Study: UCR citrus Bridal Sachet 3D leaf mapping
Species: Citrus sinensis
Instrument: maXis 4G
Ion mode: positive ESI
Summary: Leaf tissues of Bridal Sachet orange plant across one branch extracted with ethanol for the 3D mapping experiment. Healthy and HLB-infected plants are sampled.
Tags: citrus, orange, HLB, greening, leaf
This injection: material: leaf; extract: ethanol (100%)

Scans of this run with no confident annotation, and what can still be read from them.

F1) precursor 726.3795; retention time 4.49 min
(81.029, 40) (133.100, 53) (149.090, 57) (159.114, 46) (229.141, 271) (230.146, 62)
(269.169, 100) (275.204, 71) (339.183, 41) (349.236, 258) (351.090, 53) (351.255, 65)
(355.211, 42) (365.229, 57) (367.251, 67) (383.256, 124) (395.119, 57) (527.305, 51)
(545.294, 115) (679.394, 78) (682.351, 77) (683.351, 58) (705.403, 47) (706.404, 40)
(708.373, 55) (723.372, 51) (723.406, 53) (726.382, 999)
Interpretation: Likely formula C34H53N7O9 ([M+Na]+, ion C34H53N7NaO9+). This scan alone may not settle the call. (p = 0.72).
Annotated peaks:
275.204 C12H27N4O3+
351.255 C22H31N4+
708.373 C34H51N7NaO8+
726.382 C34H53N7NaO9+ precursor

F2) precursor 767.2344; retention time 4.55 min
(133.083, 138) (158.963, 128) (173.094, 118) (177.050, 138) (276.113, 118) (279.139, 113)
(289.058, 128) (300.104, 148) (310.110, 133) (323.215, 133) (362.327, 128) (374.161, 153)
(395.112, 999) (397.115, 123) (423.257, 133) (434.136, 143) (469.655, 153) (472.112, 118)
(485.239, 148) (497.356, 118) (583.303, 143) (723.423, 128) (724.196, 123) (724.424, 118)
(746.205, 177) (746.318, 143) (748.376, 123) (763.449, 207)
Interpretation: Ion formula C40H40NaO14+; adduct and structure open. This scan alone may not settle the call.

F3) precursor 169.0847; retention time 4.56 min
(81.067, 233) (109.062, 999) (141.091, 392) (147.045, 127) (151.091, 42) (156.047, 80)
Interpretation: Ion formula C9H13O3+; adduct and structure open. This scan alone may not settle the call. Much of the strong signal is not assigned to this ion.

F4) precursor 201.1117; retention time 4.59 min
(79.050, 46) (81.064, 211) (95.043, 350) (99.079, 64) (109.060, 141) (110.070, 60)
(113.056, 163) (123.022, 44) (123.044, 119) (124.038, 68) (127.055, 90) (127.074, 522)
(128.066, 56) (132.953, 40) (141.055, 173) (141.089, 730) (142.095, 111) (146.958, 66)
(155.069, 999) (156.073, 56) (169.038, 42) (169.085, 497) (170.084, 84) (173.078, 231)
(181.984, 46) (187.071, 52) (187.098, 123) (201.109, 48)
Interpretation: Ion formula probably C10H17O4+. This scan alone may not settle the call. (p = 0.77).
Structure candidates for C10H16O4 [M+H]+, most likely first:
dimethyl cyclohexanedicarboxylate, COC(=O)C1CCC(C(=O)OC)CC1: 10%
CCOC1OC(C)=C(C(=O)OC)C1C: 3%
not listed: 87%
Annotated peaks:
99.079 C6H11O+
123.044 C7H7O2+
127.074 C7H11O2+
141.055 C7H9O3+
141.089 C8H13O2+
155.069 C8H11O3+
169.085 C9H13O3+
201.109 C10H17O4+ precursor

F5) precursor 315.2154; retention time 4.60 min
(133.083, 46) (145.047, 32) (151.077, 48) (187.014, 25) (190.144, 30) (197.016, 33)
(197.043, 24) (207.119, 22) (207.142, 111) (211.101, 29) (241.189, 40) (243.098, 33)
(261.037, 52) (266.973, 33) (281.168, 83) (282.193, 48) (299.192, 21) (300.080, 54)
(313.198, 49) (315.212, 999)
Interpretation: Ion formula C15H32NaO5+; adduct and structure open. Another ion of the same compound would help confirm this.

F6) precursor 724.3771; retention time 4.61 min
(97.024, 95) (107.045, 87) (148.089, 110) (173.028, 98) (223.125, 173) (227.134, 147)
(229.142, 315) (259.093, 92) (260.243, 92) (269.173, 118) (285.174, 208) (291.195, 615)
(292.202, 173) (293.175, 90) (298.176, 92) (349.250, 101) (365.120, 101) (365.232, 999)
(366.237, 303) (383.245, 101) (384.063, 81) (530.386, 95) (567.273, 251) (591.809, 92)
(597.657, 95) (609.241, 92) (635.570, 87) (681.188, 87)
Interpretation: Ion formula probably C33H58NO16+. Another ion of the same compound would help confirm this. (p = 0.63).
Annotated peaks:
173.028 C3H9O8+
229.142 C12H21O4+
269.173 C15H25O4+
291.195 C18H27O3+
293.175 C17H25O4+
349.250 C25H33O+
365.120 C18H21O8+
365.232 C21H33O5+
609.241 C26H41O16+

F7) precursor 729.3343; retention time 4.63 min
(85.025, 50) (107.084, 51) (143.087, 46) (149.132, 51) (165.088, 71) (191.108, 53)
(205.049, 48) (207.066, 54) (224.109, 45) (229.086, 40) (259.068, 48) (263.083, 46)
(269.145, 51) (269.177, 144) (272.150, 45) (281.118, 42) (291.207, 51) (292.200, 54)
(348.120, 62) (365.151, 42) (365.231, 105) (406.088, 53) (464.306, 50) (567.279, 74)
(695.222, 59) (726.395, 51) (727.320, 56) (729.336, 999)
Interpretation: Precursor loses C6H10O5 to 567.279. Fragments with one fitting formula: 149.132 C11H17+.

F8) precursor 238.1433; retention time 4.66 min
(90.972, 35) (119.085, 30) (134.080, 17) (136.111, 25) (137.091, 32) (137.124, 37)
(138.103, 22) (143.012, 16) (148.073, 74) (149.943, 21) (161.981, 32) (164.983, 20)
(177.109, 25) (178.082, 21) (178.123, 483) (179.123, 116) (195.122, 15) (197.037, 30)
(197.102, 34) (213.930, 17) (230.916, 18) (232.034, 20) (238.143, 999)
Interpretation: Likely formula C13H19NO3 ([M+H]+, ion C13H20NO3+). This scan alone may not settle the call. (p = 0.79).
Annotated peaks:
119.085 C9H11+
136.111 C9H14N+
178.123 C11H16NO+
238.143 C13H20NO3+ precursor

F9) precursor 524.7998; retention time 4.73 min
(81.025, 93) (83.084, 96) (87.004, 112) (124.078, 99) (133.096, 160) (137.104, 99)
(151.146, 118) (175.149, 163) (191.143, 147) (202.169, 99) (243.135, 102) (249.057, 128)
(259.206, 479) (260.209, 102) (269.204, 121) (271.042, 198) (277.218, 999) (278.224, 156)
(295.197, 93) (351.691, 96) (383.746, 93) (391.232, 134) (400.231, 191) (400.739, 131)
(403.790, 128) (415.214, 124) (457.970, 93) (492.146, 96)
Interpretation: Fragments with one fitting formula: 133.096 C5H13N2O2+, 83.084 C6H11+.

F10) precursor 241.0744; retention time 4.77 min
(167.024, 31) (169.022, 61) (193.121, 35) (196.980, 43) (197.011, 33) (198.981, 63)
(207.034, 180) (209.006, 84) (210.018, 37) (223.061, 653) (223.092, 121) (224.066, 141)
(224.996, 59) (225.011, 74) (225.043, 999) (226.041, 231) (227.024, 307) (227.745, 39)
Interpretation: Likely siloxane background ion. (p = 0.95)

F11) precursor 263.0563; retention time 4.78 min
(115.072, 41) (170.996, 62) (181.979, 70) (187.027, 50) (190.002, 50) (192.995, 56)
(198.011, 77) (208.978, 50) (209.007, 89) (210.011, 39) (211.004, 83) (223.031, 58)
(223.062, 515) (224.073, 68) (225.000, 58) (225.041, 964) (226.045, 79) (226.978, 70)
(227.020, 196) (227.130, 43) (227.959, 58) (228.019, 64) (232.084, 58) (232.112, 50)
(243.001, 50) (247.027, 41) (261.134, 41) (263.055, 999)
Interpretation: Likely siloxane background ion. This scan alone may not settle the call. (p = 0.93)

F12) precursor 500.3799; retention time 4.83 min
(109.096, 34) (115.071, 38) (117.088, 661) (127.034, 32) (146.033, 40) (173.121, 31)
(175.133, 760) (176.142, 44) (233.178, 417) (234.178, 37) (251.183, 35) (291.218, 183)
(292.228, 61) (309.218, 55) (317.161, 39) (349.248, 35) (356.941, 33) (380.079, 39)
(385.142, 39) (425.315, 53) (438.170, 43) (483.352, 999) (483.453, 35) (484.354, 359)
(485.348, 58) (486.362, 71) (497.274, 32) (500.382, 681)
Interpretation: Ion formula probably C24H54NO9+. This scan alone may not settle the call. (p = 0.69).
Annotated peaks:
175.133 C9H19O3+
176.142 C12H18N+
483.352 C24H51O9+
500.382 C24H54NO9+ precursor

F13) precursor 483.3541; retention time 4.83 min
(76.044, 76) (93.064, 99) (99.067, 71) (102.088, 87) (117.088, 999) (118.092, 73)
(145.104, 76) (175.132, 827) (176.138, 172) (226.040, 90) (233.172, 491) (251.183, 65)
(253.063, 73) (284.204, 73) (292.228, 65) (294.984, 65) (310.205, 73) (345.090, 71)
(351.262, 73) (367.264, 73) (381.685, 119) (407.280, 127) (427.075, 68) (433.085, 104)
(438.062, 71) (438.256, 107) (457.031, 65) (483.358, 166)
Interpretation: Ion formula probably C24H51O9+. Much of the strong signal is not assigned to this ion.

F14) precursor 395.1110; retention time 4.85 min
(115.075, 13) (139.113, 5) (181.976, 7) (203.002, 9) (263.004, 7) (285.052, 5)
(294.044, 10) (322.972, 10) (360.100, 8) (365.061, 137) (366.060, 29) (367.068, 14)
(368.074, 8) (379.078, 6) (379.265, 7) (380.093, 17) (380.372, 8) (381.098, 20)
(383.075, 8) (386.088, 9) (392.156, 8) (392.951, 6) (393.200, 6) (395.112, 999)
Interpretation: Likely formula C20H20O7 ([M+Na]+, ion C20H20NaO7+). Class: Flavonoids. This scan alone may not settle the call. (p = 0.80).
Annotated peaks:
115.075 C6H11O2+
365.061 C18H14NaO7+
379.078 C19H16NaO7+
395.112 C20H20NaO7+ precursor

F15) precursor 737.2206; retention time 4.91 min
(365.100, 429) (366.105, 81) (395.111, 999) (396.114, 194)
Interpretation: Ion formula probably C32H42NaO18+. This scan alone may not settle the call. (p = 0.78)

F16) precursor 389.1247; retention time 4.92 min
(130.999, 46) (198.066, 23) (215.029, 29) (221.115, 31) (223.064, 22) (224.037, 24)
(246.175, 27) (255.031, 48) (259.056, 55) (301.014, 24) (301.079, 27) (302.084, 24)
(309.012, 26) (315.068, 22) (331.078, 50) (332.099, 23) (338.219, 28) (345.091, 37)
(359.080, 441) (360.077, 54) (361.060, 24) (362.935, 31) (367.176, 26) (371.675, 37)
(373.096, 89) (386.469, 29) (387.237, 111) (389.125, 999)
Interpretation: Ion formula probably C20H21O8+. This scan alone may not settle the call.

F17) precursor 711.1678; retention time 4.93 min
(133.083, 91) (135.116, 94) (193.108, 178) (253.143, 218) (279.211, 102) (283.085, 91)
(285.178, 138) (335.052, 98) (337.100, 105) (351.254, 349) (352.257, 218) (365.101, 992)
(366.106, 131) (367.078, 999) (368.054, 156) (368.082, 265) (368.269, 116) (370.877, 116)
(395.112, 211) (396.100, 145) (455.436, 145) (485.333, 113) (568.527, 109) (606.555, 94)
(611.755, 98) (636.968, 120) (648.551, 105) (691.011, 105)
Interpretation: Ion formula probably C36H32NaO14+. This scan alone may not settle the call. (p = 0.81).
Annotated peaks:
135.116 C10H15+
253.143 C14H21O4+

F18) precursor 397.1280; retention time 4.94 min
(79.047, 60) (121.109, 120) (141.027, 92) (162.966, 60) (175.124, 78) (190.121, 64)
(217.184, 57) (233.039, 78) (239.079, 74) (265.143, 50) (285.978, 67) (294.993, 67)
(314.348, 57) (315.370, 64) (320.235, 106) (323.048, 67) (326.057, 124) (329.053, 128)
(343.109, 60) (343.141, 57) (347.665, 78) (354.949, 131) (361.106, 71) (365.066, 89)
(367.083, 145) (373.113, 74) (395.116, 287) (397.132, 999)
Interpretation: Precursor loses 2 H2O to 361.106. Fragments with one fitting formula: 141.027 C5H5N2O3+.

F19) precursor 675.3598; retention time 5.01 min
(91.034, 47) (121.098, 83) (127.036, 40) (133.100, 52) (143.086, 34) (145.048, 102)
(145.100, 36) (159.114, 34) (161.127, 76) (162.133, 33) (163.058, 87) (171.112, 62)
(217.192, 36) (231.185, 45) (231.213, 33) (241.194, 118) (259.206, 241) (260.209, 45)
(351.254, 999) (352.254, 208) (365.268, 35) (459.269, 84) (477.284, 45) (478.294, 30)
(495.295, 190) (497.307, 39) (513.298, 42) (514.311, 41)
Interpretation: Ion formula probably C33H55O14+. This scan alone may not settle the call. (p = 0.75).
Annotated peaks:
133.100 C10H13+
145.048 C6H9O4+
163.058 C6H11O5+
241.194 C18H25+
259.206 C18H27O+
351.254 C21H35O4+
477.284 C27H41O7+
495.295 C27H43O8+
